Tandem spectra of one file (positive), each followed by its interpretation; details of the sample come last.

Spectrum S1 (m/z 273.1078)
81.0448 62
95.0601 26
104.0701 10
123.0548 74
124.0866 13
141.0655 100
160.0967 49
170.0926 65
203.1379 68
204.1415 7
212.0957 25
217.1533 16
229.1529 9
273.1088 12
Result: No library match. No confident formula. Fragments with one fitting formula: 170.0926 C7H12N3O2+, 160.0967 C7H14NO3+, 141.0655 C6H9N2O2+, 124.0866 C6H10N3+, 123.0548 C6H7N2O+, 104.0701 C4H10NO2+, 95.0601 C5H7N2+, 81.0448 C4H5N2+. RT = 10.6 min

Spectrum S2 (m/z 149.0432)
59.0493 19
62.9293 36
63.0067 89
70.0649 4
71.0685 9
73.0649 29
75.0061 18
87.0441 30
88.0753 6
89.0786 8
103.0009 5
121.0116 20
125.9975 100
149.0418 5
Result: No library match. No confident formula. Fragments with one fitting formula: 87.0441 C4H7O2+, 73.0649 C4H9O+, 59.0493 C3H7O+. RT = 10.8 min

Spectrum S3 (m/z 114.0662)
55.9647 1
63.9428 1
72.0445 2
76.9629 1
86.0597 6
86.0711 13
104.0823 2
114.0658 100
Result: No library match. No confident formula. Fragments with one fitting formula: 86.0711 C3H8N3+, 86.0597 C4H8NO+, 72.0445 C3H6NO+. RT = 10.8 min

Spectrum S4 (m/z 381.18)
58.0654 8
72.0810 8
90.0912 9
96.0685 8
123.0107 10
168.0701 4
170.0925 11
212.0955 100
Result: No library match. No confident formula. Fragments with one fitting formula: 170.0925 C7H12N3O2+, 90.0912 C4H12NO+, 72.0810 C4H10N+, 58.0654 C3H8N+. RT = 10.9 min

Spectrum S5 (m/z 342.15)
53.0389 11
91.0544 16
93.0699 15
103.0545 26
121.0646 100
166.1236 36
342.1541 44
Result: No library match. No confident formula. Fragments with one fitting formula: 121.0646 C8H9O+, 103.0545 C8H7+, 93.0699 C7H9+, 91.0544 C7H7+, 53.0389 C4H5+. RT = 10.9 min

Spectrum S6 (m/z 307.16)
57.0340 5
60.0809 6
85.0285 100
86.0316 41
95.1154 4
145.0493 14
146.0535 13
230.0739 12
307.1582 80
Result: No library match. No confident formula. Fragments with one fitting formula: 85.0285 C4H5O2+, 60.0809 C3H10N+. RT = 11.1 min

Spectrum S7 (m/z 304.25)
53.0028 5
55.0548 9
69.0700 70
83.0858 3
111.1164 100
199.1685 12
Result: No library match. No confident formula. Fragments with one fitting formula: 111.1164 C8H15+, 69.0700 C5H9+. RT = 11.1 min

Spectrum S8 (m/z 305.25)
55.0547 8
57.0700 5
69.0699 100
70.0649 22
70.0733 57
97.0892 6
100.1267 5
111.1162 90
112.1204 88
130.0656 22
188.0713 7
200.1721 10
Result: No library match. No confident formula. Fragments with one fitting formula: 70.0649 C4H8N+, 69.0699 C5H9+, 57.0700 C4H9+, 55.0547 C4H7+. RT = 11.1 min

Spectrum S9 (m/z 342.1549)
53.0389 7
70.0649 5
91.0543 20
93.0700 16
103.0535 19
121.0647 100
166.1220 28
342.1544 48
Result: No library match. No confident formula. Fragments with one fitting formula: 121.0647 C8H9O+, 93.0700 C7H9+, 91.0543 C7H7+, 53.0389 C4H5+. RT = 11.2 min

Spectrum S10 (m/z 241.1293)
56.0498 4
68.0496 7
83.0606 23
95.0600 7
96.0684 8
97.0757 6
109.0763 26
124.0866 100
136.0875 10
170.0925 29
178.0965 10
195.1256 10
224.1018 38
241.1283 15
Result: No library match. No confident formula. Fragments with one fitting formula: 170.0925 C7H12N3O2+, 124.0866 C6H10N3+, 109.0763 C6H9N2+, 97.0757 C5H9N2+, 95.0600 C5H7N2+, 83.0606 C4H7N2+, 68.0496 C4H6N+. RT = 11.3 min

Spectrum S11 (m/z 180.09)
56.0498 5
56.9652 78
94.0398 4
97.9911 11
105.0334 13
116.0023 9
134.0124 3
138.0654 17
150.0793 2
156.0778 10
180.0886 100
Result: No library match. No confident formula. Fragments with one fitting formula: 56.0498 C3H6N+. RT = 11.3 min

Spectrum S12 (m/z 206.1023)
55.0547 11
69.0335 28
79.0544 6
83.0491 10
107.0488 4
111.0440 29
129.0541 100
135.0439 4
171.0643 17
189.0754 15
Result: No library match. No confident formula. Fragments with one fitting formula: 83.0491 C5H7O+, 69.0335 C4H5O+. RT = 11.4 min

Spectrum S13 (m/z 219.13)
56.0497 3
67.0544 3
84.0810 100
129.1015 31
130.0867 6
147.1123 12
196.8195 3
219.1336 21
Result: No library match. No confident formula. RT = 11.7 min

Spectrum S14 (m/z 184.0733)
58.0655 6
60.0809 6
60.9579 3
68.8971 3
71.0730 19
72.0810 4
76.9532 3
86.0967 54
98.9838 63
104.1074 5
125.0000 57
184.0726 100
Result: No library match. No confident formula. Fragments with one fitting formula: 104.1074 C5H14NO+, 86.0967 C5H12N+, 72.0810 C4H10N+, 60.0809 C3H10N+, 58.0655 C3H8N+. RT = 11.8 min

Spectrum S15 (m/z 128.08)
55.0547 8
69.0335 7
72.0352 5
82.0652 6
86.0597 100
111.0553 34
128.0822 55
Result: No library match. No confident formula. Fragments with one fitting formula: 111.0553 C5H7N2O+, 86.0597 C4H8NO+, 82.0652 C5H8N+, 69.0335 C4H5O+. RT = 12.0 min

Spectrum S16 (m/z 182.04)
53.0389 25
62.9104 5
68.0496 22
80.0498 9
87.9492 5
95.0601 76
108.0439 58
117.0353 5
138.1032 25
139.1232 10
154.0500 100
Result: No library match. No confident formula. Fragments with one fitting formula: 80.0498 C5H6N+, 68.0496 C4H6N+, 53.0389 C4H5+. RT = 12.0 min

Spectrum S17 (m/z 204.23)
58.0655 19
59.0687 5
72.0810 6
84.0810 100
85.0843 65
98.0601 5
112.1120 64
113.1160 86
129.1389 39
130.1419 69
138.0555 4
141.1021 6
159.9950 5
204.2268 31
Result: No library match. No confident formula. RT = 12.2 min

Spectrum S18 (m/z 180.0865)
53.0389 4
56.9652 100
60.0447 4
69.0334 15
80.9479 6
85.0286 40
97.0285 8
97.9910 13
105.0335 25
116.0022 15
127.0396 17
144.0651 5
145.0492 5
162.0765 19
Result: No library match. No confident formula. RT = 12.5 min

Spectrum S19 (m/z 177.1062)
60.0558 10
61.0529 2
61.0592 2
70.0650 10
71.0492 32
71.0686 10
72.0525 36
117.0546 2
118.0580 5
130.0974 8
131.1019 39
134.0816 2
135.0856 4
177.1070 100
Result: The ion is C6H14N3O3+. What was isolated is the M+1 isotope of that ion. RT = 12.6 min

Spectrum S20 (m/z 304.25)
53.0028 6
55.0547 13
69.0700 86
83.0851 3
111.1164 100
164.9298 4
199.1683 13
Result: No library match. No confident formula. Fragments with one fitting formula: 111.1164 C8H15+, 69.0700 C5H9+. RT = 12.7 min

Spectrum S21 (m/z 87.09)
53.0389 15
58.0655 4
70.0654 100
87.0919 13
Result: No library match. No confident formula. Fragments with one fitting formula: 70.0654 C4H8N+. RT = 13.3 min

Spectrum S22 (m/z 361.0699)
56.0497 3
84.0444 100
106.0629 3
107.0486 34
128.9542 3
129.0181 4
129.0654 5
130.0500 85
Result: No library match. No confident formula. Fragments with one fitting formula: 130.0500 C5H8NO3+, 129.0654 C5H9N2O2+, 84.0444 C4H6NO+. RT = 13.4 min

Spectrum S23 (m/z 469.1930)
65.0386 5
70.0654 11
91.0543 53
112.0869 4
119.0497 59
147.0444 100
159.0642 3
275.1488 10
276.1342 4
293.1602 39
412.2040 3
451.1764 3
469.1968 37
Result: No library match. No confident formula. Fragments with one fitting formula: 91.0543 C7H7+, 70.0654 C4H8N+. RT = 13.5 min

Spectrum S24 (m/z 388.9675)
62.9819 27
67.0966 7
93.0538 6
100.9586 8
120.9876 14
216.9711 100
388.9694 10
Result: Likely inorganic or metal-containing ion. RT = 13.9 min

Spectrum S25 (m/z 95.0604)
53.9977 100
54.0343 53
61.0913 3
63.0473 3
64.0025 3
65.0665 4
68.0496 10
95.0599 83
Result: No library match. No confident formula. Fragments with one fitting formula: 68.0496 C4H6N+, 54.0343 C3H4N+. RT = 14.0 min

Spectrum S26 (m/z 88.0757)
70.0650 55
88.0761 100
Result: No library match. No confident formula. Fragments with one fitting formula: 70.0650 C4H8N+. RT = 14.0 min

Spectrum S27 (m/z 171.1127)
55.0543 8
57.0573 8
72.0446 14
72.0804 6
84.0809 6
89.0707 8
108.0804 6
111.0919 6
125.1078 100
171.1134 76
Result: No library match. No confident formula. Fragments with one fitting formula: 111.0919 C6H11N2+, 108.0804 C7H10N+, 89.0707 C3H9N2O+, 84.0809 C5H10N+, 72.0804 C4H10N+, 72.0446 C3H6NO+, 55.0543 C4H7+. RT = 14.5 min

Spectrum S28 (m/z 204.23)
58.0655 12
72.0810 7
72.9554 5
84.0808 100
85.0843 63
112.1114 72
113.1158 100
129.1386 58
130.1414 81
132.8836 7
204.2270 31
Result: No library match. No confident formula. RT = 14.7 min

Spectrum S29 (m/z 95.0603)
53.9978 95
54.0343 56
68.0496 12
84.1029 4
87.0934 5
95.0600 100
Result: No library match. No confident formula. Fragments with one fitting formula: 68.0496 C4H6N+. RT = 14.8 min

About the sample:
Organism or sample type: Homo sapiens
Acquired on: Q Exactive
This injection: extract: chloroform/methanol/water (1:3:1); method: pHILIC, Q Exactive, positive mode MS/MS; clinical group: resistant hypertension patients; smoking: NonSmoker; material: urine
Data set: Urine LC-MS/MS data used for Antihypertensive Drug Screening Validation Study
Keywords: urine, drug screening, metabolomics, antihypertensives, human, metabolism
